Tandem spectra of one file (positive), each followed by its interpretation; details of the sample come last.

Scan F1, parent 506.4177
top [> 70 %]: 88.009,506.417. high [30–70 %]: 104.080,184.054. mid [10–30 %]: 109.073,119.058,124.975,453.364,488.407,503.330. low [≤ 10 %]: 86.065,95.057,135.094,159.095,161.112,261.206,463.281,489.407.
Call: Mass differences fit H2O to 488.407. RT 5.6 min.

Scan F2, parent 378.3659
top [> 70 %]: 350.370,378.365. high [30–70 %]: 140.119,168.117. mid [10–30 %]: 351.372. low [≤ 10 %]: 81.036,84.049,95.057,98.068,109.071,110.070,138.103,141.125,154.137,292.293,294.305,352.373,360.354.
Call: Mass differences fit CO to 350.370. Small ions: 138.103 C7H12N3+. RT 8.1 min.

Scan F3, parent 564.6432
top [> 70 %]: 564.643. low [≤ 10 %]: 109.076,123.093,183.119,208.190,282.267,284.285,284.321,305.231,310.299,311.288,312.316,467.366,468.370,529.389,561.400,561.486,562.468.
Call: Small ions: 109.076 C6H9N2+. RT 7.7 min.

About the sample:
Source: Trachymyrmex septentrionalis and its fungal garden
Acquired on: impact HD
Study design: Extracts of Trachymyrmex septentrionalis fungus gardens were collected on sampling trips in New Jersey (2017) and North Carolina (2019) and profiled by LC-MS/MS. The design is observational, comparing sampling region and garden chamber, with blanks, QC and standards included.
Sample metadata: latitude and longitude as deposited: 39.71 N, 74.66 W; material: fungus garden; extract: dichloromethane:methanol 2:1
Dataset: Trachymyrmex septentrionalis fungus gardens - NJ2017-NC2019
